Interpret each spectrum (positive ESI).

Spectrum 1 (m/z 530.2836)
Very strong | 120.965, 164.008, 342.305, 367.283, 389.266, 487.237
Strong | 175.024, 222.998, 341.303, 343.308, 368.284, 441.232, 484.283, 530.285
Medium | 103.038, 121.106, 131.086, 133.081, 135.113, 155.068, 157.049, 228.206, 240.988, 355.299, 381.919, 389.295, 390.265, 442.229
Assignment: Mass differences fit C2H8NO4P to 389.266. Probably PE 19:1, C24H46NO8P, as [M+Na]+. Estimated probability 0.76. It comes off at 392 s.

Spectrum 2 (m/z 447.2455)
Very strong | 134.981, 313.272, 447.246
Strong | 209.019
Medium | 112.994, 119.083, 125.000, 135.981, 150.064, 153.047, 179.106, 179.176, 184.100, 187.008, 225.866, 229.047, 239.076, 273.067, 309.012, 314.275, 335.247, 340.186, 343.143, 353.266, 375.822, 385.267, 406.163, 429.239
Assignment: Likely formula C20H41O7P ([M+Na]+, ion C20H41NaO7P+). A better scan would help confirm this. Estimated probability 0.71. It comes off at 400 s.
Chance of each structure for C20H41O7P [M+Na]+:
- CCCCCCCCCCCCCCCC(=O)OCC(O)COP(=O)(O)OC (25%)
- none of these (75%)

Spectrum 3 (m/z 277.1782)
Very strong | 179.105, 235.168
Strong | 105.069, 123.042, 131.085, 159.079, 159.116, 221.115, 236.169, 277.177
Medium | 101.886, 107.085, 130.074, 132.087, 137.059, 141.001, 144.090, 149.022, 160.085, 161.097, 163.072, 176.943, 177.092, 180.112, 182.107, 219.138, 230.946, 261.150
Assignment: Mass differences fit C2H2O to 235.168, C4H8 to 221.115. Best ion formula, uncertain: C17H25O3+. Estimated probability 0.80. It comes off at 394 s.

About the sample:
Source: Homo sapiens
Mass spectrometer: maXis
Study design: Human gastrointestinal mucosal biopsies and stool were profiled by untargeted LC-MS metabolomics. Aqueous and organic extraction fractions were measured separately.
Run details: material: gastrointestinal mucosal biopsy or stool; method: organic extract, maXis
Project: Human dataset
MassIVE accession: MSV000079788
